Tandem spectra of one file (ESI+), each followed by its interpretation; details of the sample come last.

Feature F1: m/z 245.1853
245.187 [74] <C12H25N2O3+ (precursor)>; 204.056 [17]; 199.181 [17]; 146.118 [64] <C7H16NO2+ (loss of C5H9NO)>
132.102 [34]; 113.054 [13]; 112.051 [16]; 86.097 [999] <C5H12N+ (loss of C7H13NO3)>
72.081 [107] <C4H10N+ (loss of C8H15NO3)>; 70.065 [17]; 69.070 [21]
ID: [M+H]+ of C12H24N2O3; a weak lead is H-Leu-Ile-OH, CCC(C)C(NC(=O)C(N)CC(C)C)C(=O)O or something close to it. Observed at 41 s.
Chance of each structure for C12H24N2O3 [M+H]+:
Isoleucylisoleucine, CCC(C)C(N)C(=O)NC(C(=O)O)C(C)CC (6%)
Leucylleucine, CC(C)CC(N)C(=O)NC(CC(C)C)C(=O)O (5%)
H-Leu-Ile-OH, CCC(C)C(NC(=O)C(N)CC(C)C)C(=O)O (5%)
H-Ile-Leu-OH, CCC(C)C(N)C(=O)NC(CC(C)C)C(=O)O (4%)
something else (80%)

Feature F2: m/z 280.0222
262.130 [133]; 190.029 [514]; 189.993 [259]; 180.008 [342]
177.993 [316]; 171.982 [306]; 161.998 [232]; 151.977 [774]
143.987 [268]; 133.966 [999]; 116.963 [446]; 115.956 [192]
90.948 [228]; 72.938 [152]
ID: Reads as inorganic or metal-containing ion. Observed at 51 s.

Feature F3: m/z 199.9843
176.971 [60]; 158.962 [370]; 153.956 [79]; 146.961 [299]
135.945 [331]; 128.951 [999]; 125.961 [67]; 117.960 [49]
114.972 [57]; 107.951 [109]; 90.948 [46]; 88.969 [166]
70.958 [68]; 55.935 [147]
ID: Reads as inorganic or metal-containing ion. Observed at 283 s.

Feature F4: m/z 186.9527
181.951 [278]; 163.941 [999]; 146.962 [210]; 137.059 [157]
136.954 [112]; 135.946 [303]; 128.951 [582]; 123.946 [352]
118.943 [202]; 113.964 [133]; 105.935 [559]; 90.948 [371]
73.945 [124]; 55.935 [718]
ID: Reads as inorganic or metal-containing ion. Observed at 283 s.

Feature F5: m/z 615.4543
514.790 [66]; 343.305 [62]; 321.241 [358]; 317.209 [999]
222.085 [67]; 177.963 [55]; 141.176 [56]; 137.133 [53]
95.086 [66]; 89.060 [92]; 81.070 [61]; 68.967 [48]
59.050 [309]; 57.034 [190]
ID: By mass alone: 137.133 C10H17+, 95.086 C7H11+, 89.060 C4H9O2+, 81.070 C6H9+, 59.050 C3H7O+, 57.034 C3H5O+. Observed at 672 s.

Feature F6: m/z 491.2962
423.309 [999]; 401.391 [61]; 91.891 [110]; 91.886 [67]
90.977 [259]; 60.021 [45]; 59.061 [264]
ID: By mass alone: 59.061 C2H7N2+. Tentative formulas, best first: C23H43N2O9+ 0.16. Observed at 743 s.

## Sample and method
Instrument: Q Exactive
Method: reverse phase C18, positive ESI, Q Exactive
Extract: methanol-water 1:1
Material: Burger
Dataset: Burger ingredients common human diet
